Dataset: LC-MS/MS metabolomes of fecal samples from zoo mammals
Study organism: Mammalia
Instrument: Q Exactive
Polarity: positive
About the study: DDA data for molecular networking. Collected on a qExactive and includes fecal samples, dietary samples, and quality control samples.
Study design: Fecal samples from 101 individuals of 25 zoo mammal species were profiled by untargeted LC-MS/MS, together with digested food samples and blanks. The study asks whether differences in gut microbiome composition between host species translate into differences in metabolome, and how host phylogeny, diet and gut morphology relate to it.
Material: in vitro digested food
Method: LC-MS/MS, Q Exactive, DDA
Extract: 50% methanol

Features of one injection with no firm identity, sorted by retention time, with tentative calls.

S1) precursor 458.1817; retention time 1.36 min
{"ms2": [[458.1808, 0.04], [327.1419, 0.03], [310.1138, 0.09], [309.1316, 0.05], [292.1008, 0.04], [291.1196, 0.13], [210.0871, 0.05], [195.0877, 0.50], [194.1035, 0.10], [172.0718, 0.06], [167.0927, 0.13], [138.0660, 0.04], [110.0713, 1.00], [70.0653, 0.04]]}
Ion C17H28N7O6S+, likely [M+H]+ of C17H27N7O6S; structure open.
Fragment ions: 70.0653 = C4H8N+ | 110.0713 = C5H8N3+ | 138.0660 = C6H8N3O+ | 167.0927 = C7H11N4O+ | 172.0718 = C6H10N3O3+ | 194.1035 = C8H12N5O+ | 195.0877 = C8H11N4O2+ | 210.0871 = C9H12N3O3+ | 291.1196 = C12H15N6O3+ (loss of C5H13NO3S) | 310.1138 = C12H16N5O5+ (loss of C5H12N2OS) | 458.1808 = C17H28N7O6S+ precursor

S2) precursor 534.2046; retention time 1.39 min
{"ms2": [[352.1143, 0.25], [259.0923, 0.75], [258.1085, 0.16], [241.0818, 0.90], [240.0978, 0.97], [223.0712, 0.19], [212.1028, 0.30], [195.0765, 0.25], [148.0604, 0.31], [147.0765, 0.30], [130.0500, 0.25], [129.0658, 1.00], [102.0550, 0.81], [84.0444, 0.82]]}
Best ion formula, uncertain: C20H32N5O12+.
Fragment ions: 84.0444 = C4H6NO+ | 102.0550 = C4H8NO2+ | 129.0658 = C5H9N2O2+ | 130.0500 = C5H8NO3+ | 147.0765 = C5H11N2O3+ | 148.0604 = C5H10NO4+ | 195.0765 = C9H11N2O3+ | 212.1028 = C9H14N3O3+ | 223.0712 = C10H11N2O4+ | 240.0978 = C10H14N3O4+ | 241.0818 = C10H13N2O5+ | 258.1085 = C10H16N3O5+ | 259.0923 = C10H15N2O6+ | 352.1143 = C15H18N3O7+ (loss of C5H14N2O5)

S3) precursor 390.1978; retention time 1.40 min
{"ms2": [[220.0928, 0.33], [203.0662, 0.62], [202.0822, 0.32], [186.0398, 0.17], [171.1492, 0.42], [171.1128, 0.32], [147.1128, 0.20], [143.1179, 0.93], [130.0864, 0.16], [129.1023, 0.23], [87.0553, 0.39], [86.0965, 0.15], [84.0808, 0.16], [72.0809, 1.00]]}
Ion C15H28N5O7+, likely [M+H]+ of C15H27N5O7; structure open. This scan alone may not settle the call.
Fragment ions: 72.0809 = C4H10N+ | 84.0808 = C5H10N+ | 86.0965 = C5H12N+ | 87.0553 = C3H7N2O+ | 129.1023 = C6H13N2O+ | 130.0864 = C6H12NO2+ | 143.1179 = C7H15N2O+ | 147.1128 = C6H15N2O2+ | 171.1128 = C8H15N2O2+ | 171.1492 = C9H19N2O+ | 186.0398 = C7H8NO5+ | 202.0822 = C7H12N3O4+ (loss of C8H16N2O3) | 203.0662 = C7H11N2O5+ (loss of C8H17N3O2) | 220.0928 = C7H14N3O5+ (loss of C8H14N2O2)

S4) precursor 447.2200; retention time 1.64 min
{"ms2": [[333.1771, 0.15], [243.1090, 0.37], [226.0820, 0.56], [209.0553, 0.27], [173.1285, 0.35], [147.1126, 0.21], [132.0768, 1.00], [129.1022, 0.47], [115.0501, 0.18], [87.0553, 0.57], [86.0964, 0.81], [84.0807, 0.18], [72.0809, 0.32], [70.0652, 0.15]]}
Best ion formula, uncertain: C17H31N6O8+. Another ion of the same compound would help confirm this.
Fragment ions: 70.0652 = C4H8N+ | 72.0809 = C4H10N+ | 84.0807 = C5H10N+ | 86.0964 = C5H12N+ | 87.0553 = C3H7N2O+ | 115.0501 = C4H7N2O2+ | 129.1022 = C6H13N2O+ | 132.0768 = C4H10N3O2+ | 147.1126 = C6H15N2O2+ | 173.1285 = C8H17N2O2+ | 209.0553 = C9H9N2O4+ | 226.0820 = C9H12N3O4+ | 243.1090 = C9H15N4O4+ | 333.1771 = C13H25N4O6+ (loss of C4H6N2O2)

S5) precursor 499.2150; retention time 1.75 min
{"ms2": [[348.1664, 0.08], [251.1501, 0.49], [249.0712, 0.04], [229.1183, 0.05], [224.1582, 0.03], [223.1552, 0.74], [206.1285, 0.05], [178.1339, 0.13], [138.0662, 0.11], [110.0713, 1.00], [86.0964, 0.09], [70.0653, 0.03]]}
Ion C20H31N6O9+, likely [M+H]+ of C20H30N6O9; structure open.
Candidates for C20H30N6O9 [M+H]+, with the chance of each: CCC(C)C(NC(=O)C(N)Cc1cnc[nH]1)C(=O)NC(CC(=O)O)C(=O)NC(CC(=O)O)C(=O)O (in silico) (0.08) | CC(C)CC(NC(=O)C(N)Cc1cnc[nH]1)C(=O)NC(CC(=O)O)C(=O)NC(CC(=O)O)C(=O)O (in silico) (0.06) | none of these (0.86)
Fragment ions: 86.0964 = C5H12N+ | 110.0713 = C5H8N3+ | 138.0662 = C6H8N3O+ | 178.1339 = C10H16N3+ | 206.1285 = C11H16N3O+ | 223.1552 = C11H19N4O+ | 229.1183 = C10H17N2O4+ | 251.1501 = C12H19N4O2+

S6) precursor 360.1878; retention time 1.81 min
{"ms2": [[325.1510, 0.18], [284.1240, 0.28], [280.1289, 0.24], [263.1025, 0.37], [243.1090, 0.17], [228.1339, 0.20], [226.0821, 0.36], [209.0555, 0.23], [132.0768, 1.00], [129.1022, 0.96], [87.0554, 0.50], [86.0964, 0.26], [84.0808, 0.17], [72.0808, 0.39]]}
Tentatively Asn-Gln-Val, CC(C)C(NC(=O)C(CCC(N)=O)NC(=O)C(N)CC(N)=O)C(=O)O or a related isomer (C14H25N5O6, [M+H]+).
Candidates for C14H25N5O6 [M+H]+, with the chance of each: Asn-Gln-Val, CC(C)C(NC(=O)C(CCC(N)=O)NC(=O)C(N)CC(N)=O)C(=O)O (0.30) | none of these (0.70)
Fragment ions: 72.0808 = C4H10N+ | 84.0808 = C5H10N+ | 86.0964 = C5H12N+ | 87.0554 = C3H7N2O+ | 129.1022 = C6H13N2O+ | 132.0768 = C4H10N3O2+ | 226.0821 = C9H12N3O4+ (loss of C5H14N2O2) | 228.1339 = C10H18N3O3+ (loss of C4H8N2O3) | 243.1090 = C9H15N4O4+ (loss of C5H11NO2) | 263.1025 = C13H15N2O4+ (loss of CH11N3O2) | 280.1289 = C13H18N3O4+ (loss of CH8N2O2) | 284.1240 = C12H18N3O5+ (loss of C2H8N2O) | 325.1510 = C14H21N4O5+ (loss of H2O + NH3)

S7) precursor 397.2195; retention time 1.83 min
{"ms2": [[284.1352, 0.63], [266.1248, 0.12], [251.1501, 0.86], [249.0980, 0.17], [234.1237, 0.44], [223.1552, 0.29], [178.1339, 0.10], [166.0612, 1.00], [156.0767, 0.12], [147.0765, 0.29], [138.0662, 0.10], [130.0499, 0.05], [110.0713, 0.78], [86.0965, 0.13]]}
Tentatively CC(C)CC(N)C(=O)NC(Cc1cnc[nH]1)C(=O)NC(CCC(N)=O)C(=O)O or a related isomer (C17H28N6O5, [M+H]+). Likely class: Polypeptides.
Candidates for C17H28N6O5 [M+H]+, with the chance of each: CC(C)CC(N)C(=O)NC(Cc1cnc[nH]1)C(=O)NC(CCC(N)=O)C(=O)O (0.30) | CCC(C)C(N)C(=O)NC(Cc1cnc[nH]1)C(=O)NC(CCC(N)=O)C(=O)O (0.15) | none of these (0.55)
Fragment ions: 86.0965 = C5H12N+ | 110.0713 = C5H8N3+ | 130.0499 = C5H8NO3+ | 138.0662 = C6H8N3O+ | 147.0765 = C5H11N2O3+ | 156.0767 = C6H10N3O2+ | 166.0612 = C7H8N3O2+ | 178.1339 = C10H16N3+ | 223.1552 = C11H19N4O+ (loss of C6H10N2O4) | 234.1237 = C12H16N3O2+ (loss of C5H13N3O3) | 249.0980 = C11H13N4O3+ (loss of C6H16N2O2) | 251.1501 = C12H19N4O2+ (loss of C5H10N2O3) | 266.1248 = C11H16N5O3+ (loss of C6H13NO2) | 284.1352 = C11H18N5O4+ (loss of C6H11NO)

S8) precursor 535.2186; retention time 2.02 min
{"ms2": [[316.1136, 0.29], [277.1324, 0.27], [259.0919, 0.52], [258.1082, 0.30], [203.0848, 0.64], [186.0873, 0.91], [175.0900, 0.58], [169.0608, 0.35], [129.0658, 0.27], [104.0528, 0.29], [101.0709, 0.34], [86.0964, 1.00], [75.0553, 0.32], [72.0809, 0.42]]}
Best ion formula, uncertain: C20H35N6O9S+. Another ion of the same compound would help confirm this.
Fragment ions: 72.0809 = C4H10N+ | 75.0553 = C2H7N2O+ | 86.0964 = C5H12N+ | 101.0709 = C4H9N2O+ | 104.0528 = C4H10NS+ | 129.0658 = C5H9N2O2+ | 169.0608 = C7H9N2O3+ | 175.0900 = C7H15N2OS+ | 186.0873 = C7H12N3O3+ | 258.1082 = C10H16N3O5+ | 259.0919 = C10H15N2O6+ | 277.1324 = C10H21N4O3S+ | 316.1136 = C12H18N3O7+

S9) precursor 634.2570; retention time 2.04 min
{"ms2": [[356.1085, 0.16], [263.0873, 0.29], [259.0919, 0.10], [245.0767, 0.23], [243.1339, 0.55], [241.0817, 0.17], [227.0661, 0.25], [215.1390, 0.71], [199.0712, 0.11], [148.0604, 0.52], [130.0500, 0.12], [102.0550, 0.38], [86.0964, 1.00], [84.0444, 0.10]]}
Ion C25H40N5O14+, likely [M+H]+ of C25H39N5O14; structure open.
Candidates for C25H39N5O14 [M+H]+, with the chance of each: CC(C)CC(NC(=O)C(CCC(=O)O)NC(=O)C(CC(=O)O)NC(=O)C(N)CCC(=O)O)C(=O)NC(CCC(=O)O)C(=O)O (in silico) (0.12) | CC(C)CC(NC(=O)C(CCC(=O)O)NC(=O)C(CCC(=O)O)NC(=O)C(CCC(=O)O)NC(=O)C(N)CC(=O)O)C(=O)O (0.04) | none of these (0.84)
Fragment ions: 84.0444 = C4H6NO+ | 86.0964 = C5H12N+ | 102.0550 = C4H8NO2+ | 130.0500 = C5H8NO3+ | 148.0604 = C5H10NO4+ | 199.0712 = C8H11N2O4+ | 215.1390 = C10H19N2O3+ | 227.0661 = C9H11N2O5+ | 241.0817 = C10H13N2O5+ | 243.1339 = C11H19N2O4+ | 245.0767 = C9H13N2O6+ | 259.0919 = C10H15N2O6+ | 263.0873 = C9H15N2O7+ | 356.1085 = C14H18N3O8+

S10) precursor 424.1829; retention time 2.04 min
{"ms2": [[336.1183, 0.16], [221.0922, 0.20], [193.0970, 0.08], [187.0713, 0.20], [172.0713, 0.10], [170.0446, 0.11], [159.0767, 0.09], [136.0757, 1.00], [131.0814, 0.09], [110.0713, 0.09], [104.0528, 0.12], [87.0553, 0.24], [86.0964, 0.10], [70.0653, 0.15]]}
Ion C18H26N5O7+, likely [M+H]+ of C18H25N5O7; structure open.
Fragment ions: 70.0653 = C4H8N+ | 86.0964 = C5H12N+ | 87.0553 = C3H7N2O+ | 110.0713 = C5H8N3+ | 131.0814 = C5H11N2O2+ | 136.0757 = C8H10NO+ | 159.0767 = C6H11N2O3+ | 170.0446 = C7H8NO4+ | 172.0713 = C6H10N3O3+ | 187.0713 = C7H11N2O4+ | 193.0970 = C10H13N2O2+ | 221.0922 = C11H13N2O3+ | 336.1183 = C15H18N3O6+ (loss of C3H8N2O)

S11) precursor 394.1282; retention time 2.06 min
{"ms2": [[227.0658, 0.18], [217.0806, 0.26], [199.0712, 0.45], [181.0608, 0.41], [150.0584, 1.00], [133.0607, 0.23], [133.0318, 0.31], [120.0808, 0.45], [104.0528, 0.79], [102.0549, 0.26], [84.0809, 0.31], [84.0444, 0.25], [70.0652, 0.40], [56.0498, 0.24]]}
Best ion formula, uncertain: C14H24N3O8S+.
Fragment ions: 56.0498 = C3H6N+ | 70.0652 = C4H8N+ | 84.0444 = C4H6NO+ | 84.0809 = C5H10N+ | 102.0549 = C4H8NO2+ | 104.0528 = C4H10NS+ | 120.0808 = C8H10N+ | 133.0318 = C5H9O2S+ | 133.0607 = C4H9N2O3+ | 150.0584 = C5H12NO2S+ | 181.0608 = C8H9N2O3+ | 199.0712 = C8H11N2O4+ (loss of C6H13NO4S) | 227.0658 = C9H11N2O5+ (loss of C5H13NO3S)

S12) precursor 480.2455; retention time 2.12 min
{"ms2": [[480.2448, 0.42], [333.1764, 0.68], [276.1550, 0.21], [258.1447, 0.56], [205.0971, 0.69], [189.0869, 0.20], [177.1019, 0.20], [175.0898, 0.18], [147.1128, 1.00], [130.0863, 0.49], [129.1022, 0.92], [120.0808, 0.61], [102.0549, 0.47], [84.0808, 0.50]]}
Ion C22H34N5O7+, likely [M+H]+ of C22H33N5O7; structure open.
Fragment ions: 84.0808 = C5H10N+ | 102.0549 = C4H8NO2+ | 120.0808 = C8H10N+ | 129.1022 = C6H13N2O+ | 130.0863 = C6H12NO2+ | 147.1128 = C6H15N2O2+ | 177.1019 = C10H13N2O+ | 189.0869 = C7H13N2O4+ | 205.0971 = C11H13N2O2+ | 258.1447 = C11H20N3O4+ | 276.1550 = C11H22N3O5+ | 333.1764 = C13H25N4O6+ (loss of C9H9NO) | 480.2448 = C22H34N5O7+ precursor

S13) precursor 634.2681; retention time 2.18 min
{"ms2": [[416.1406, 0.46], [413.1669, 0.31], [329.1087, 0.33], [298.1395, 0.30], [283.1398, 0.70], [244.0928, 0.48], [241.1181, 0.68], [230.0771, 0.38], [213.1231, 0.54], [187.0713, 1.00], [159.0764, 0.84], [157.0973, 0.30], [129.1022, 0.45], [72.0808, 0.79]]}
Low-mass fragments fit 159.0764 C6H11N2O3+, 157.0973 C7H13N2O2+, 129.1022 C6H13N2O+, 72.0808 C4H10N+. Candidate ion formulas, none certain: C24H40N7O13+, score 0.25. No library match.

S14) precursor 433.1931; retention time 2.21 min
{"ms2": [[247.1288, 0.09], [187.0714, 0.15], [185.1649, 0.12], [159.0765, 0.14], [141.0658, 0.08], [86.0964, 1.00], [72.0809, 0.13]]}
Best ion formula, uncertain: C17H29N4O9+.
Fragment ions: 72.0809 = C4H10N+ | 86.0964 = C5H12N+ | 141.0658 = C6H9N2O2+ | 159.0765 = C6H11N2O3+ | 185.1649 = C10H21N2O+ | 187.0714 = C7H11N2O4+ | 247.1288 = C10H19N2O5+ (loss of C7H10N2O4)

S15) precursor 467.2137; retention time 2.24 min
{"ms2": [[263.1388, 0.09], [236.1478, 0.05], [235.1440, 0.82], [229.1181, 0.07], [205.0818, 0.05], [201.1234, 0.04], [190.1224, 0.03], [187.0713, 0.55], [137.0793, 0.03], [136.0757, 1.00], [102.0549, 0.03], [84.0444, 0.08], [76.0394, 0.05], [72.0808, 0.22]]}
Ion C21H31N4O8+, likely [M+H]+ of C21H30N4O8; structure open.
Fragment ions: 72.0808 = C4H10N+ | 76.0394 = C2H6NO2+ | 84.0444 = C4H6NO+ | 136.0757 = C8H10NO+ | 187.0713 = C7H11N2O4+ | 205.0818 = C7H13N2O5+ | 229.1181 = C10H17N2O4+ | 235.1440 = C13H19N2O2+ | 263.1388 = C14H19N2O3+
